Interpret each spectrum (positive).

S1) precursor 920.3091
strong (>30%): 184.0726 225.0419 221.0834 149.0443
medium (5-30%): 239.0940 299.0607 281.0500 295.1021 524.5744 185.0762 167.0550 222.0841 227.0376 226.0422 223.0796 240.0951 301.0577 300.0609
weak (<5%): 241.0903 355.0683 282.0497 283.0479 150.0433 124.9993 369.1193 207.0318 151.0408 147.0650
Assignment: Reads as siloxane background ion. Retention time: 67.4 min.

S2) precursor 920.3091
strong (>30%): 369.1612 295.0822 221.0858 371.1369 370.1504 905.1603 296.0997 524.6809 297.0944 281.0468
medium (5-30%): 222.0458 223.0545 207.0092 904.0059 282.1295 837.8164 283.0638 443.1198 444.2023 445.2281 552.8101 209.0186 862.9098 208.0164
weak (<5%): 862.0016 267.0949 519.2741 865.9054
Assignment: Reads as siloxane background ion. A better scan would help confirm this. Retention time: 67.4 min.

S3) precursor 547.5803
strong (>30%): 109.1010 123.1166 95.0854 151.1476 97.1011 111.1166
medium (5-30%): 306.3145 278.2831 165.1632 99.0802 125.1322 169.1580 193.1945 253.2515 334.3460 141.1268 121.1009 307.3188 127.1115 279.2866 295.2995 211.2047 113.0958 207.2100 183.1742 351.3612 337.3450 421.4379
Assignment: Small ions: 165.1632 C12H21+, 151.1476 C11H19+, 125.1322 C9H17+, 123.1166 C9H15+, 121.1009 C9H13+, 111.1166 C8H15+, 109.1010 C8H13+, 97.1011 C7H13+, 95.0854 C7H11+. Tentative formulas, best first: C38H75O+, score 0.43. Retention time: 67.5 min.

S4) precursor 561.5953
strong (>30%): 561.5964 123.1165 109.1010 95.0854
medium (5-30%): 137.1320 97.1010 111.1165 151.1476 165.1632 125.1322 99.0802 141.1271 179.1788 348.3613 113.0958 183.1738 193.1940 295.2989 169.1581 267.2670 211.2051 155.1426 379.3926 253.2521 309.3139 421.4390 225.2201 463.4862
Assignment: Ion formula probably C39H77O+. Retention time: 67.7 min.
Chance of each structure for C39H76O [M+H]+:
  nonatriacont-30-en-2-one, CCCCCCCCC=CCCCCCCCCCCCCCCCCCCCCCCCCCCCC(C)=O (35%)
  something else (65%)
Peak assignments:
  95.0854 C7H11+
  97.1010 C7H13+
  99.0802 C6H11O+
  109.1010 C8H13+
  111.1165 C8H15+
  113.0958 C7H13O+
  123.1165 C9H15+
  125.1322 C9H17+
  137.1320 C10H17+
  141.1271 C9H17O+
  151.1476 C11H19+
  155.1426 C10H19O+
  165.1632 C12H21+
  169.1581 C11H21O+
  179.1788 C13H23+
  183.1738 C12H23O+
  193.1940 C14H25+
  211.2051 C14H27O+
  225.2201 C15H29O+
  253.2521 C17H33O+
  267.2670 C18H35O+
  295.2989 C20H39O+
  309.3139 C21H41O+
  379.3926 C26H51O+
  421.4390 C29H57O+
  463.4862 C32H63O+
  561.5964 C39H77O+ (precursor)

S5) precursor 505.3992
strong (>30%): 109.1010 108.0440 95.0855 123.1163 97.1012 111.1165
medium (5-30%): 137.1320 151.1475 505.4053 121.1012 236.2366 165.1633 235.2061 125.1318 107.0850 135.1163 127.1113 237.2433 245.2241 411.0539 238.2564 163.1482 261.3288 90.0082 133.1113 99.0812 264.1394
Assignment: Small ions: 165.1633 C12H21+, 163.1482 C12H19+, 137.1320 C10H17+, 135.1163 C10H15+, 125.1318 C9H17+, 121.1012 C9H13+, 111.1165 C8H15+, 109.1010 C8H13+, 99.0812 C6H11O+, 97.1012 C7H13+, 95.0855 C7H11+. Tentative formulas, best first: C30H53N2O4+, score 0.34. Retention time: 67.7 min.

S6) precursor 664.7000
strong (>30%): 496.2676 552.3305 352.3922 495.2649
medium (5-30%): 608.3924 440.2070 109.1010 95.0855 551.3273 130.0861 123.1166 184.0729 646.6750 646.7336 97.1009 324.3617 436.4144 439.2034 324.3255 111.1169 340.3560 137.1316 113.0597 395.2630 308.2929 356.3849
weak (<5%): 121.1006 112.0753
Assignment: Ion formula probably C44H90NO2+. A better scan would help confirm this. Retention time: 67.9 min.

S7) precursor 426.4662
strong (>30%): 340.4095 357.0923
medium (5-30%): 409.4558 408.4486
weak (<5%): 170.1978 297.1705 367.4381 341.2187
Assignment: The ion is C28H60NO+. A better scan would help confirm this. Retention time: 68.1 min.

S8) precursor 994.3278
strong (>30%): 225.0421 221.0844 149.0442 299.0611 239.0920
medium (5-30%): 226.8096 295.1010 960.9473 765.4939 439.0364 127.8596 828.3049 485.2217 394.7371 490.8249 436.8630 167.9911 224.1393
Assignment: Reads as siloxane background ion. A better scan would help confirm this. Retention time: 68.2 min.

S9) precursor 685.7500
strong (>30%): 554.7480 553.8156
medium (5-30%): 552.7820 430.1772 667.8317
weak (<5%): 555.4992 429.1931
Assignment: Reads as inorganic or metal-containing ion. A better scan would help confirm this. Retention time: 68.2 min.

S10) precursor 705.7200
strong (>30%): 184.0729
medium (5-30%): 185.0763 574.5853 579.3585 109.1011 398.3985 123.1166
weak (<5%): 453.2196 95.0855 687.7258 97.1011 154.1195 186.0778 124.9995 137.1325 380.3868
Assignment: Small ions: 123.1166 C9H15+, 109.1011 C8H13+. Retention time: 68.3 min.

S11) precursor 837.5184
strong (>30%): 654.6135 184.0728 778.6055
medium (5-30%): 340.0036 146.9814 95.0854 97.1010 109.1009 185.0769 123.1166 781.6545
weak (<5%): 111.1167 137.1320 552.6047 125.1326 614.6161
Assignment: Small ions: 123.1166 C9H15+, 109.1009 C8H13+, 97.1010 C7H13+, 95.0854 C7H11+. Retention time: 68.5 min.

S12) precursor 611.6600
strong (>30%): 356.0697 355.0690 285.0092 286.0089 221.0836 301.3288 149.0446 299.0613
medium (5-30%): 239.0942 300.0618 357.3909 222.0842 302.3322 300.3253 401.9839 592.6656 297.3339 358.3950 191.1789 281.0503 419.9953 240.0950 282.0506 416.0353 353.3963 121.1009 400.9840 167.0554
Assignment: Small ions: 121.1009 C9H13+. Retention time: 68.6 min.

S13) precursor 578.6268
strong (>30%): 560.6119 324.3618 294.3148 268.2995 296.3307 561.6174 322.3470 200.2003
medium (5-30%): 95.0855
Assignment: Ion formula probably C39H80NO+. A better scan would help confirm this. Retention time: 68.7 min.
Peak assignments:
  95.0855 C7H11+
  200.2003 C12H26NO+
  268.2995 C18H38N+
  294.3148 C20H40N+
  296.3307 C20H42N+
  322.3470 C22H44N+
  324.3618 C22H46N+
  560.6119 C39H78N+

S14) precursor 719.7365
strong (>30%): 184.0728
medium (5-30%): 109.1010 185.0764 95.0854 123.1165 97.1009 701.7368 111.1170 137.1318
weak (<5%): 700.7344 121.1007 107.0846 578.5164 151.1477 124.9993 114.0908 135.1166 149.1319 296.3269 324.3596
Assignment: Small ions: 123.1165 C9H15+, 111.1170 C8H15+, 109.1010 C8H13+, 97.1009 C7H13+, 95.0854 C7H11+. Retention time: 68.7 min.

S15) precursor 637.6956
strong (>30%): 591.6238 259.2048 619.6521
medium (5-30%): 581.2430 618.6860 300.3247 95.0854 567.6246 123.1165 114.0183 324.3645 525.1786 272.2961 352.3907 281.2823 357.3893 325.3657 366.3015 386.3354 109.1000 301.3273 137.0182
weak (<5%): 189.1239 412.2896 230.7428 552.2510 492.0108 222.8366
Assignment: Small ions: 123.1165 C9H15+, 114.0183 C4H4NO3+, 95.0854 C7H11+. Retention time: 68.8 min.

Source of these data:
Sample origin: Homo sapiens
MS platform: LTQ Orbitrap Velos
Preparation in this study: MPLEx chloroform/methanol extraction of cells, lipid (organic) phase dried; LC-MS/MS lipidomics in positive mode on a C18 HSS T3 column, LTQ Orbitrap Velos.
Method: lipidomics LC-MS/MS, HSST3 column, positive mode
Material: primary lung fibroblasts
Time: 48 h
Treatment: icMERS-CoV infection
Project: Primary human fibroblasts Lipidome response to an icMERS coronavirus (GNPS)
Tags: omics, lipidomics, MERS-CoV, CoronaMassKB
